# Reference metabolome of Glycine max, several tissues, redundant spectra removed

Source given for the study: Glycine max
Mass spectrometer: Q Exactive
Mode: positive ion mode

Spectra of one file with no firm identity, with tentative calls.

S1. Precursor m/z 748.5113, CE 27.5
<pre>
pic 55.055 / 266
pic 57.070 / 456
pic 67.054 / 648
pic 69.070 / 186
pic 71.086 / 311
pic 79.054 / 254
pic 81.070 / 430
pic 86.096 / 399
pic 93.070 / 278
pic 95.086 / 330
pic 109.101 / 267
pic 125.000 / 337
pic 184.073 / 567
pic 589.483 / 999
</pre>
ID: Tentative formulas, best first: C39H75NO10P+ (100% of fragment height). The first would be C39H74NO10P as [M+H]+. Under C39H75NO10P+: fragments: 589.483 C37H65O5+, 184.073 C5H15NO4P+, 125.000 C2H6O4P+, 109.101 C8H13+, 95.086 C7H11+, 93.070 C7H9+, 86.096 C5H12N+, 81.070 C6H9+, 79.054 C6H7+, 71.086 C5H11+, 69.070 C5H9+, 67.054 C5H7+, 57.070 C4H9+, 55.055 C4H7+.

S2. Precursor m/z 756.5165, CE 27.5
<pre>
pic 67.054 / 526 "C5H7+"
pic 69.070 / 143 "C5H9+"
pic 79.054 / 362 "C6H7+"
pic 81.070 / 489 "C6H9+"
pic 86.096 / 294 "C5H12N+"
pic 91.054 / 225 "C7H7+"
pic 93.070 / 369 "C7H9+"
pic 95.085 / 330 "C7H11+"
pic 105.070 / 151 "C8H9+"
pic 107.085 / 163 "C8H11+"
pic 125.000 / 212 "C2H6O4P+"
pic 184.073 / 527 "C5H15NO4P+"
pic 597.487 / 999
pic 598.493 / 147 "C35H69NO4P+ (loss of C6H6O5)"
</pre>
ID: Ion formula probably C41H75NO9P+.

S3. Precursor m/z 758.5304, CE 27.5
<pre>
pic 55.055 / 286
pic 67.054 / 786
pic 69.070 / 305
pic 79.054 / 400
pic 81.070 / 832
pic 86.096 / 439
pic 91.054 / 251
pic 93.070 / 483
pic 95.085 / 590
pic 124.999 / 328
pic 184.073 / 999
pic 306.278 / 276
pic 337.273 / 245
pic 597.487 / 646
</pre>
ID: Tentative formulas, best first: C41H77NO9P+ (100% of fragment height). Low-mass fragments fit 95.085 C7H11+, 93.070 C7H9+, 91.054 C7H7+, 86.096 C5H12N+, 81.070 C6H9+, 79.054 C6H7+, 69.070 C5H9+, 67.054 C5H7+, 55.055 C4H7+.

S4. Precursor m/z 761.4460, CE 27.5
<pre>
pic 81.070 / 430 "C6H9+"
pic 93.070 / 360 "C7H9+"
pic 95.013 / 368 "C5H3O2+"
pic 95.085 / 846 "C7H11+"
pic 101.023 / 418 "C4H5O3+"
pic 105.070 / 413 "C8H9+"
pic 107.085 / 519 "C8H11+"
pic 109.101 / 516 "C8H13+"
pic 119.085 / 467 "C9H11+"
pic 121.101 / 410 "C9H13+"
pic 127.039 / 999 "C6H7O3+"
pic 133.101 / 340 "C10H13+"
pic 141.018 / 597 "C6H5O4+"
pic 423.362 / 927 "C30H47O+"
</pre>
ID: Ion formula probably C42H65O12+.

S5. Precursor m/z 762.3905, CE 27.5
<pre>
pic 79.054 / 365 "C6H7+"
pic 85.028 / 279 "C4H5O2+"
pic 85.065 / 352 "C5H9O+"
pic 93.070 / 527 "C7H9+"
pic 107.085 / 410 "C8H11+"
pic 131.085 / 395 "C10H11+"
pic 133.101 / 237 "C10H13+"
pic 135.117 / 544 "C10H15+"
pic 145.101 / 236 "C11H13+"
pic 149.096 / 355 "C10H13O+"
pic 177.127 / 266 "C12H17O+"
pic 191.106 / 270 "C12H15O2+"
pic 209.117 / 306 "C12H17O3+"
pic 227.127 / 999 "C12H19O4+"
</pre>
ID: Ion formula probably C36H60NO16+.

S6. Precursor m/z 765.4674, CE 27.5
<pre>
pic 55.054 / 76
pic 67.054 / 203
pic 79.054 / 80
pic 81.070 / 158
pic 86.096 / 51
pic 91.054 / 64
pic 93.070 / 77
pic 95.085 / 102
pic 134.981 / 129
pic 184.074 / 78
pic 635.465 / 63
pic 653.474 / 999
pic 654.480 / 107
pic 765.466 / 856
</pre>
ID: Low-mass fragments fit 95.085 C7H11+, 93.070 C7H9+, 91.054 C7H7+, 86.096 C5H12N+, 81.070 C6H9+, 79.054 C6H7+, 67.054 C5H7+, 55.054 C4H7+.

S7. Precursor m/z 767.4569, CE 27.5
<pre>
pic 81.070 / 491 "C6H9+"
pic 95.012 / 412 "C5H3O2+"
pic 95.085 / 999 "C7H11+"
pic 105.070 / 363 "C8H9+"
pic 107.085 / 606 "C8H11+"
pic 109.101 / 603 "C8H13+"
pic 119.085 / 556 "C9H11+"
pic 121.101 / 522 "C9H13+"
pic 133.101 / 444 "C10H13+"
pic 135.117 / 420 "C10H15+"
pic 141.018 / 918 "C6H5O4+"
pic 203.179 / 364 "C15H23+"
pic 423.361 / 829 "C30H47O+"
pic 441.372 / 753 "C30H49O2+"
</pre>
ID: Likely Soyasaponin IV, CC1(C)CC(O)C2(C)CCC3(C)C(=CCC4C5(C)CCC(OC6OC(C(=O)O)C(O)C(O)C6OC6OCC(O)C(O)C6O)C(C)(CO)C5CCC43C)C2C1 or a close isomer (C41H66O13, [M+H]+). Class: Prenol lipids.
Structure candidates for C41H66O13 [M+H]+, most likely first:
- Soyasaponin IV, CC1(C)CC(O)C2(C)CCC3(C)C(=CCC4C5(C)CCC(OC6OC(C(=O)O)C(O)C(O)C6OC6OCC(O)C(O)C6O)C(C)(CO)C5CCC43C)C2C1 (0.18)
- not listed (0.82)

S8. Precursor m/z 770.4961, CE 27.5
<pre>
pic 67.054 / 392 "C5H7+"
pic 71.085 / 173 "C5H11+"
pic 79.054 / 396 "C6H7+"
pic 81.070 / 349 "C6H9+"
pic 91.054 / 290 "C7H7+"
pic 93.070 / 451 "C7H9+"
pic 95.085 / 243 "C7H11+"
pic 105.070 / 204 "C8H9+"
pic 107.085 / 210 "C8H11+"
pic 119.085 / 152 "C9H11+"
pic 121.101 / 137 "C9H13+"
pic 133.101 / 142 "C10H13+"
pic 179.143 / 225 "C12H19O+"
pic 611.465 / 999
</pre>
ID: Ion formula probably C41H73NO10P+.

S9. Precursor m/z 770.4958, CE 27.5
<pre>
pic 55.055 / 386 "C4H7+"
pic 67.054 / 982 "C5H7+"
pic 69.070 / 320 "C5H9+"
pic 79.054 / 661 "C6H7+"
pic 81.070 / 910 "C6H9+"
pic 91.054 / 550 "C7H7+"
pic 93.070 / 626 "C7H9+"
pic 95.085 / 480 "C7H11+"
pic 105.070 / 347 "C8H9+"
pic 107.085 / 282 "C8H11+"
pic 109.101 / 254 "C8H13+"
pic 184.073 / 239 "C5H15NO4P+"
pic 611.466 / 999
pic 629.475 / 217
</pre>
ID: Ion formula probably C41H73NO10P+.

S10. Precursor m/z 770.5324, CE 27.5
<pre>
pic 60.081 / 89 "C3H10N+"
pic 67.054 / 44 "C5H7+"
pic 71.073 / 40
pic 81.070 / 37
pic 86.096 / 474 "C5H12N+"
pic 93.070 / 29
pic 95.085 / 27
pic 98.984 / 42 "H4O4P+"
pic 104.107 / 31
pic 125.000 / 319 "C2H6O4P+"
pic 184.073 / 999 "C5H15NO4P+"
pic 185.077 / 30
pic 629.475 / 42
pic 752.524 / 61 "C42H75NO8P+ (loss of H2O)"
</pre>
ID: A weak lead: PC 34:4;O, C42H76NO9P, [M+H]+.

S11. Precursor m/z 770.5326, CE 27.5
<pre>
pic 60.081 / 76 "C3H10N+"
pic 71.073 / 43
pic 86.096 / 465 "C5H12N+"
pic 98.984 / 41 "H4O4P+"
pic 104.107 / 41 "C5H14NO+"
pic 125.000 / 345 "C2H6O4P+"
pic 184.073 / 999 "C5H15NO4P+"
pic 770.532 / 128 "precursor"
</pre>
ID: A weak lead: PC 34:4;O, C42H76NO9P, [M+H]+.

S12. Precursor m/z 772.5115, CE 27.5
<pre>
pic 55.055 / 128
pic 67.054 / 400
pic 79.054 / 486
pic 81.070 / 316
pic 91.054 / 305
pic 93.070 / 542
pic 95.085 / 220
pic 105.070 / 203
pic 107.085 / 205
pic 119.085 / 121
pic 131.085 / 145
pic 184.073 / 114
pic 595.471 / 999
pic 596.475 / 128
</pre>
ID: Low-mass fragments fit 131.085 C10H11+, 119.085 C9H11+, 107.085 C8H11+, 105.070 C8H9+, 95.085 C7H11+, 93.070 C7H9+, 91.054 C7H7+, 81.070 C6H9+, 79.054 C6H7+, 67.054 C5H7+, 55.055 C4H7+.

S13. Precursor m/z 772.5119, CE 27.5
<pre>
pic 55.055 / 237 "C4H7+"
pic 67.054 / 623 "C5H7+"
pic 69.070 / 213 "C5H9+"
pic 79.054 / 381 "C6H7+"
pic 81.070 / 534 "C6H9+"
pic 86.096 / 255 "C5H12N+"
pic 91.054 / 205 "C7H7+"
pic 93.070 / 273 "C7H9+"
pic 95.085 / 366 "C7H11+"
pic 107.085 / 202 "C8H11+"
pic 109.101 / 155 "C8H13+"
pic 125.000 / 167 "C2H6O4P+"
pic 184.073 / 565 "C5H15NO4P+"
pic 613.482 / 999
</pre>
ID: Ion formula probably C41H75NO10P+. Class: Glycerophospholipids.

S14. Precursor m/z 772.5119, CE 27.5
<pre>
pic 55.054 / 266 "C4H7+"
pic 67.054 / 800 "C5H7+"
pic 69.070 / 195 "C5H9+"
pic 71.086 / 150 "C5H11+"
pic 79.054 / 352 "C6H7+"
pic 81.070 / 696 "C6H9+"
pic 91.054 / 237 "C7H7+"
pic 93.070 / 319 "C7H9+"
pic 95.085 / 449 "C7H11+"
pic 107.085 / 183 "C8H11+"
pic 109.101 / 192 "C8H13+"
pic 184.073 / 179 "C5H15NO4P+"
pic 277.215 / 176 "C18H29O2+"
pic 613.481 / 999
</pre>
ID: Ion formula probably C41H75NO10P+. Class: Glycerophospholipids.

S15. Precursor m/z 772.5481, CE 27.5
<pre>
pic 60.081 / 101 "C3H10N+"
pic 71.073 / 49
pic 86.096 / 504 "C5H12N+"
pic 98.984 / 49 "H4O4P+"
pic 104.107 / 41 "C5H14NO+"
pic 125.000 / 349 "C2H6O4P+"
pic 184.073 / 999 "C5H15NO4P+"
pic 772.548 / 120 "precursor"
</pre>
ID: Probably PC 34:3;O, C42H78NO9P, as [M+H]+.

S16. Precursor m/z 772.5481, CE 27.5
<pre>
pic 60.081 / 91 "C3H10N+"
pic 71.073 / 40
pic 86.096 / 481 "C5H12N+"
pic 98.984 / 36
pic 104.107 / 37
pic 125.000 / 348 "C2H6O4P+"
pic 184.073 / 999 "C5H15NO4P+"
pic 772.548 / 51 "precursor"
</pre>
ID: Probably PC 34:3;O, C42H78NO9P, as [M+H]+.

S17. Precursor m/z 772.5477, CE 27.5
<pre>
pic 60.081 / 105 "C3H10N+"
pic 71.073 / 49
pic 86.096 / 519 "C5H12N+"
pic 98.984 / 45 "H4O4P+"
pic 104.107 / 39
pic 125.000 / 353 "C2H6O4P+"
pic 184.073 / 999 "C5H15NO4P+"
pic 772.548 / 107 "precursor"
</pre>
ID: Probably PC 34:3;O, C42H78NO9P, as [M+H]+.

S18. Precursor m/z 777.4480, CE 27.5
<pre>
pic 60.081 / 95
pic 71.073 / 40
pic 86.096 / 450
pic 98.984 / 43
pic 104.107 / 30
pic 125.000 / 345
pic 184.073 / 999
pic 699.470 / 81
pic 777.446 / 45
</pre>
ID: Low-mass fragments fit 86.096 C5H12N+, 60.081 C3H10N+.

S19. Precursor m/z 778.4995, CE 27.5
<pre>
pic 67.054 / 440 "C5H7+"
pic 79.054 / 256 "C6H7+"
pic 81.070 / 487 "C6H9+"
pic 91.054 / 160 "C7H7+"
pic 93.070 / 305 "C7H9+"
pic 95.085 / 294 "C7H11+"
pic 105.070 / 134 "C8H9+"
pic 107.085 / 167 "C8H11+"
pic 120.966 / 999
pic 164.008 / 425 "C2H8NNaO4P+"
pic 619.469 / 469
pic 637.475 / 122
pic 717.446 / 373 "C39H67NaO8P+ (loss of C2H7NO)"
pic 760.487 / 829 "C41H72NNaO8P+ (loss of H2O)"
</pre>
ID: Ion formula probably C41H74NNaO9P+. Class: Glycerophospholipids.

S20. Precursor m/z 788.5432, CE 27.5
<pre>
pic 60.081 / 89 "C3H10N+"
pic 71.073 / 41
pic 86.096 / 450 "C5H12N+"
pic 98.984 / 39
pic 104.107 / 32
pic 125.000 / 322 "C2H6O4P+"
pic 184.073 / 999 "C5H15NO4P+"
pic 770.534 / 40 "C42H77NO9P+ (loss of H2O)"
pic 788.542 / 29 "precursor"
</pre>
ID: Probably PS 36:2, C42H78NO10P, as [M+H]+.

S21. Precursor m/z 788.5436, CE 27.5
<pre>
pic 60.081 / 97 "C3H10N+"
pic 71.073 / 48
pic 86.096 / 493 "C5H12N+"
pic 98.984 / 40 "H4O4P+"
pic 104.107 / 33
pic 125.000 / 363 "C2H6O4P+"
pic 184.073 / 999 "C5H15NO4P+"
pic 788.546 / 60 "precursor"
</pre>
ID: Probably PS 36:2, C42H78NO10P, as [M+H]+.

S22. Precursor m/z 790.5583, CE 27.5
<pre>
pic 60.081 / 96 "C3H10N+"
pic 71.073 / 44
pic 86.096 / 474 "C5H12N+"
pic 98.984 / 39
pic 104.107 / 35
pic 125.000 / 340 "C2H6O4P+"
pic 184.073 / 999 "C5H15NO4P+"
pic 185.077 / 29
pic 790.557 / 90 "precursor"
</pre>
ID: A weak lead: PC 34:2;O2, C42H80NO10P, [M+H]+.

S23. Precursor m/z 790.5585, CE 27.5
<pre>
pic 60.081 / 89 "C3H10N+"
pic 71.073 / 51
pic 86.096 / 460 "C5H12N+"
pic 98.984 / 41 "H4O4P+"
pic 104.107 / 36
pic 125.000 / 323 "C2H6O4P+"
pic 184.073 / 999 "C5H15NO4P+"
pic 772.547 / 47 "C42H79NO9P+ (loss of H2O)"
pic 790.555 / 34 "precursor"
</pre>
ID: A weak lead: PC 34:2;O2, C42H80NO10P, [M+H]+.

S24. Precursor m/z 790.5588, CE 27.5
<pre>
pic 60.081 / 94 "C3H10N+"
pic 71.073 / 47
pic 86.096 / 493 "C5H12N+"
pic 98.984 / 44 "H4O4P+"
pic 104.107 / 39
pic 125.000 / 351 "C2H6O4P+"
pic 184.073 / 999 "C5H15NO4P+"
pic 772.547 / 31
pic 790.558 / 47 "precursor"
</pre>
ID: A weak lead: PC 34:2;O2, C42H80NO10P, [M+H]+.

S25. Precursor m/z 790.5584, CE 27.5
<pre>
pic 60.081 / 97 "C3H10N+"
pic 71.073 / 52
pic 86.096 / 493 "C5H12N+"
pic 98.984 / 44 "H4O4P+"
pic 104.107 / 43 "C5H14NO+"
pic 125.000 / 366 "C2H6O4P+"
pic 184.073 / 999 "C5H15NO4P+"
pic 185.076 / 20
pic 772.545 / 44 "C42H79NO9P+ (loss of H2O)"
pic 790.557 / 92 "precursor"
</pre>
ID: A weak lead: PC 34:2;O2, C42H80NO10P, [M+H]+.

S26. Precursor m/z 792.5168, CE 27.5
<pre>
pic 60.081 / 97 "C3H10N+"
pic 71.073 / 45
pic 86.096 / 526 "C5H12N+"
pic 98.984 / 44 "H4O4P+"
pic 104.107 / 38
pic 125.000 / 347 "C2H6O4P+"
pic 184.073 / 999 "C5H15NO4P+"
pic 185.076 / 26
pic 792.515 / 68 "precursor"
</pre>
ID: A weak lead: PC 36:7;O, C44H74NO9P, [M+H]+.

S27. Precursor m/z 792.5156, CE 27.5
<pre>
pic 60.081 / 110 "C3H10N+"
pic 71.073 / 62
pic 86.096 / 573 "C5H12N+"
pic 87.100 / 21
pic 98.984 / 46 "H4O4P+"
pic 104.107 / 46 "C5H14NO+"
pic 125.000 / 386 "C2H6O4P+"
pic 184.073 / 999 "C5H15NO4P+"
pic 185.077 / 47
pic 792.514 / 82 "precursor"
</pre>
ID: A weak lead: PC 36:7;O, C44H74NO9P, [M+H]+.

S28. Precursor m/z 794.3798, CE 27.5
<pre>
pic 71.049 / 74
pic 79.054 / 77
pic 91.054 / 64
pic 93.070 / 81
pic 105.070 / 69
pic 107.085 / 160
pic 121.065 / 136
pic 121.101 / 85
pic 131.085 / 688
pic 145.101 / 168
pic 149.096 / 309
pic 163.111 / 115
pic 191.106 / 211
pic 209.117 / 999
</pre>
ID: Low-mass fragments fit 163.111 C11H15O+, 149.096 C10H13O+, 145.101 C11H13+, 131.085 C10H11+, 121.101 C9H13+, 121.065 C8H9O+, 107.085 C8H11+, 105.070 C8H9+, 93.070 C7H9+, 91.054 C7H7+, 79.054 C6H7+, 71.049 C4H7O+.

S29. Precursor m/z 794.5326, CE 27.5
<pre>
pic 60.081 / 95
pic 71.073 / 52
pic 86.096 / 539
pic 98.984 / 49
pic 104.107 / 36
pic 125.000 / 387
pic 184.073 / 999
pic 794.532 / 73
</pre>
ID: Low-mass fragments fit 86.096 C5H12N+, 60.081 C3H10N+.
